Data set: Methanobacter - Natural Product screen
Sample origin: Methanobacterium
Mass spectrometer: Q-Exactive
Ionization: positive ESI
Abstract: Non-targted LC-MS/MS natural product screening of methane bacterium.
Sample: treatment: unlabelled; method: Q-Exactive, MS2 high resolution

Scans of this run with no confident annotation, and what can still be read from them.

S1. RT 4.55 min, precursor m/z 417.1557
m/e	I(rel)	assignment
130.0652	28	C9H8N+
144.0446	5	C9H6NO+
144.0809	17	C10H10N+
151.0730	14	C7H9N3O+•
163.0729	21	C8H9N3O+•
165.0886	100	C8H11N3O+•
167.1043	6
171.0919	4	C11H11N2+
177.0885	61
181.0834	26	C8H11N3O2+•
193.0836	13	C9H11N3O2+•
195.0992	59	C9H13N3O2+•
197.1148	5
207.0992	31
209.1148	15
215.0820	4	C12H11N2O2+
225.1098	20
239.1252	13
271.1231	6	C19H15N2+
284.0666	12	C14H10N3O4+
What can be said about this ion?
Likely formula C23H20N4O4 ([M+H]+, ion C23H21N4O4+). A better scan would help confirm this. Confidence 0.74.

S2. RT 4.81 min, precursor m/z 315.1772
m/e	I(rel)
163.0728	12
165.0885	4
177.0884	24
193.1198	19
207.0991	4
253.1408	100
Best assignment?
Unknown.

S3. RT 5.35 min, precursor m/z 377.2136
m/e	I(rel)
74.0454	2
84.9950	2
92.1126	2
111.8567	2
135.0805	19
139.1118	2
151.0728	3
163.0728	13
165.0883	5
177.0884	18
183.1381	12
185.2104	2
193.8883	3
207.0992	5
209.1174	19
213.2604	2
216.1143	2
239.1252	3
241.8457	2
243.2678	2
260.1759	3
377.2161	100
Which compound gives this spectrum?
Unknown.

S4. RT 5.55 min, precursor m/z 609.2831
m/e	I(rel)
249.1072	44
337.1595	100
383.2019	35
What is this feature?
Ranked ion formulas (unconfirmed): C26H45N2O14+ (score 0.12, explains 100%).

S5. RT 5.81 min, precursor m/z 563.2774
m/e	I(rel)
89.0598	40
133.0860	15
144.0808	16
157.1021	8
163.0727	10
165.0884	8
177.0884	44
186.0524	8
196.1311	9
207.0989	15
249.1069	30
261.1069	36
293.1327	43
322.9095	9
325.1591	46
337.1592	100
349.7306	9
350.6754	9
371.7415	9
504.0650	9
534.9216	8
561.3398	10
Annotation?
By mass alone: 157.1021 C12H13+, 144.0808 C10H10N+, 89.0598 C4H9O2+. Often a marker: 89.0598 (polyethylene glycol unit); isomers are possible.

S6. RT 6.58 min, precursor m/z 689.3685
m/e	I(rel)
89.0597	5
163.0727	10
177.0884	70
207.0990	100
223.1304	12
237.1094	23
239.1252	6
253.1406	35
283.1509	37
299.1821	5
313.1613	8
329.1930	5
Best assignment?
Ranked ion formulas (unconfirmed): C39H54NaO9+ (score 0.10, explains 100%).

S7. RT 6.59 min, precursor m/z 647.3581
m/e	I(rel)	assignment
91.9277	16
133.0860	7
163.0728	38	C8H9N3O+•
177.0885	96
207.0991	100
208.0960	7	C11H14NO3+
208.1024	12
235.9435	7
239.1251	22	C11H17N3O3+•
253.1407	14	C12H19N3O3+•
283.1511	12	C13H21N3O4+•
299.9924	7
305.1378	7	C18H17N4O+
362.8310	7
363.9533	7
371.1527	7	C27H19N2+
419.4709	8
424.0759	7
457.7502	7
563.6665	7
587.0750	8
629.1239	7
Annotation?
Best ion formula, uncertain: C40H47N4O4+. Confidence 0.59.

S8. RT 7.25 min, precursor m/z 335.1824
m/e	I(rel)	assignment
67.0546	1	C5H7+
81.0701	1	C6H9+
93.0700	1	C7H9+
95.0856	2	C7H11+
105.0699	1	C8H9+
107.0856	1	C8H11+
109.1012	1	C8H13+
111.0806	1	C7H11O+
119.0857	1	C9H11+
121.1013	2	C9H13+
123.1169	1	C9H15+
131.0856	1	C10H11+
133.1012	2	C10H13+
147.0806	1	C10H11O+
151.1120	1	C10H15O+
173.0961	1	C12H13O+
191.1432	1	C13H19O+
229.0723	2
277.1774	1	C15H26NaO3+
299.2000	1
317.2083	3
335.1829	100	precursor
Which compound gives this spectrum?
Likely formula C17H28O5 ([M+Na]+, ion C17H28NaO5+). Confidence 0.73.

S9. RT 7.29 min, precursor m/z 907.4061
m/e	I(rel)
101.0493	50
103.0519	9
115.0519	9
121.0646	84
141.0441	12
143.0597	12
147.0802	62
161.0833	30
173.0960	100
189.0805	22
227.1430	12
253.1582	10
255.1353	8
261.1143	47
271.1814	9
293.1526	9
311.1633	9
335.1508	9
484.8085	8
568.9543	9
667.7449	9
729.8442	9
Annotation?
By mass alone: 143.0597 C9H7N2+, 141.0441 C9H5N2+.

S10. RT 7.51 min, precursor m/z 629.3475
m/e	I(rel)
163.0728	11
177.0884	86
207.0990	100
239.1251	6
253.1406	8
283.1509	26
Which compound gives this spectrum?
Ranked ion formulas (unconfirmed): C30H54NaO12+ (score 0.23, explains 100%).

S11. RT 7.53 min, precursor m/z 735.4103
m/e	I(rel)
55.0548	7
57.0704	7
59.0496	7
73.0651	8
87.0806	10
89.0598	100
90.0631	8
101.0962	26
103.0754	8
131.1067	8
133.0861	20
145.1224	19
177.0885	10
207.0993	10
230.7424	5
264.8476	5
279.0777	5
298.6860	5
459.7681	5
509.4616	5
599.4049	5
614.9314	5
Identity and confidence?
By mass alone: 89.0598 C4H9O2+, 73.0651 C4H9O+, 59.0496 C3H7O+, 57.0704 C4H9+, 55.0548 C4H7+. Often a marker: 89.0598 (polyethylene glycol unit); isomers are possible.

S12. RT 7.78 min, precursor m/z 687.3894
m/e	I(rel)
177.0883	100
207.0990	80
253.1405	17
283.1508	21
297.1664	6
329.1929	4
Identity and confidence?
Ranked ion formulas (unconfirmed): C33H60NaO13+ (score 0.23, explains 100%).

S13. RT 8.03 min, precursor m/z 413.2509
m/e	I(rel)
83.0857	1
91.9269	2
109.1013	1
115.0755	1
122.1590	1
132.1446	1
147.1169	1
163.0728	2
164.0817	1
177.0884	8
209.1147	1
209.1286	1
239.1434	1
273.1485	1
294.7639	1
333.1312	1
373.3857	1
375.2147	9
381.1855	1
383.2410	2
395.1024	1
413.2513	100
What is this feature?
Precursor loses CH2O to 383.2410. By mass alone: 147.1169 C11H15+, 109.1013 C8H13+, 83.0857 C6H11+.

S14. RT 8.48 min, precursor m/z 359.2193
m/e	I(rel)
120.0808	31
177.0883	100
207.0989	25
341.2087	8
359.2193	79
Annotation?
By mass alone: 120.0808 C8H10N+. Often a marker: 120.0808 (phenylalanine immonium); isomers are possible.

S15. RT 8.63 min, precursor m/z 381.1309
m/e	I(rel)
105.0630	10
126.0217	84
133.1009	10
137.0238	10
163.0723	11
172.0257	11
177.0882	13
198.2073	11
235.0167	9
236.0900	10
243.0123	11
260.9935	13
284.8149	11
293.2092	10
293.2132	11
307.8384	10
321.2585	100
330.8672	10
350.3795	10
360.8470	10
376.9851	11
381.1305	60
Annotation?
By mass alone: 133.1009 C10H13+.

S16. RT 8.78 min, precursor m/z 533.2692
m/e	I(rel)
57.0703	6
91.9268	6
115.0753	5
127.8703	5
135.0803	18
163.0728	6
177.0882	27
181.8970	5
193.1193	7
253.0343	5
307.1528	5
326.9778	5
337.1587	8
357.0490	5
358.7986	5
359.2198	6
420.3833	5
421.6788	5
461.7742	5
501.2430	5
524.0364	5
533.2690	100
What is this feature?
Precursor loses CH4O to 501.2430. By mass alone: 57.0703 C4H9+.

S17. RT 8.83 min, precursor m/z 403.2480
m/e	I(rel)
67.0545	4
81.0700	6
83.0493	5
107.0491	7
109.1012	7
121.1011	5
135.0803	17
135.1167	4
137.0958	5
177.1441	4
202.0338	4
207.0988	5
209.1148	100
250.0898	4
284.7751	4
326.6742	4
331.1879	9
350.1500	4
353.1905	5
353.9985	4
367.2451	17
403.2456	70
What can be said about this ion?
Likely formula C24H34O5 ([M+H]+, ion C24H35O5+).

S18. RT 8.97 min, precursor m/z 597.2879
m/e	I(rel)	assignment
145.0647	2	C10H9O+
159.0804	2	C11H11O+
163.0725	6	C8H12NaO2+
177.0881	27
207.0987	14
237.1089	3	C11H18NaO4+
290.7682	2
333.8629	2
460.6729	2
503.3322	2
520.0573	2
523.2144	3	C24H36NaO11+
523.2508	3
551.2455	47	C26H40NaO11+
569.2564	2	C26H42NaO12+
590.2689	2
597.2875	100	precursor
Identity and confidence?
Best ion formula, uncertain: C28H46NaO12+. Confidence 0.59.

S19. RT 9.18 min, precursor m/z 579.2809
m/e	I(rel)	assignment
81.0699	7	C6H9+
95.0855	8	C7H11+
105.1151	7
118.0861	8
149.0209	9
157.1848	7
163.0726	15	C8H12NaO2+
177.0882	11
207.0988	12
230.9935	9
249.0036	11
267.7304	7
339.2126	8	C17H32NaO5+
344.8461	7
353.2661	100
474.2766	9
487.5962	7
488.0951	8
488.2057	7
494.5947	7
519.7281	7
550.6912	7
Annotation?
Tentatively the lipid SQMG 16:0 (C25H48O11S, [M+Na]+). Confidence 0.55.

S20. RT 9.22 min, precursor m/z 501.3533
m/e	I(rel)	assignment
84.0809	7	C5H10N+
98.0964	6	C6H12N+
116.1070	30	C6H14NO+
142.0863	29	C7H12NO2+
168.1383	9	C10H18NO+
170.1539	7	C10H20NO+
187.1329	10	C10H19O3+
199.1804	10	C11H23N2O+
214.1438	72	C11H20NO3+
225.1598	12	C12H21N2O2+
227.1755	27	C12H23N2O2+
243.1702	100	C12H23N2O3+
297.2166	66	C16H29N2O3+
483.3429	8	C26H47N2O6+
501.3533	34	precursor
Annotation?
Best ion formula, uncertain: C26H49N2O7+. Confidence 0.77.

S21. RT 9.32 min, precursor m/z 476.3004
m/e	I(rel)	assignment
89.0596	22
105.0697	6	C8H9+
106.0854	6
135.0802	14	C9H11O+
163.0752	88	C10H11O2+
163.1949	6
164.0785	54
173.0959	12	C12H13O+
191.1064	22	C12H15O2+
192.9109	6
212.9505	6
229.7748	6
235.0963	100	C13H15O4+
240.1179	8
250.7206	6
266.0739	7
312.0196	6
314.2472	7	C21H32NO+
326.3407	6
331.7343	6
361.9178	7
447.3470	7
Annotation?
Best ion formula, uncertain: C27H42NO6+. Confidence 0.82.

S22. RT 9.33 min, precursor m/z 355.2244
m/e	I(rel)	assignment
55.0546	40	C4H7+
57.0703	92	C4H9+
59.0495	19	C3H7O+
81.0699	14	C6H9+
83.0856	58	C6H11+
91.0541	9	C7H7+
95.0854	14	C7H11+
98.9840	71	H4O4P+
101.0960	71	C6H13O+
105.0334	18	C7H5O+
107.0854	9	C8H11+
115.0752	9	C6H11O2+
121.1010	10	C9H13+
131.0853	10	C10H11+
133.1010	12	C10H13+
143.0102	36	C2H8O5P+
143.0852	9	C11H11+
199.0727	100	C6H16O5P+
199.1074	14
257.0870	11
337.2153	13	C16H34O5P+
355.2237	16	precursor
Best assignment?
Likely formula C16H35O6P ([M+H]+, ion C16H36O6P+). Confidence 0.86.
Chance of each structure for C16H35O6P [M+H]+: CCCCOCCOP(=O)(OCCCC)OCCOCCCC (in silico), p=0.21; none of these, p=0.79
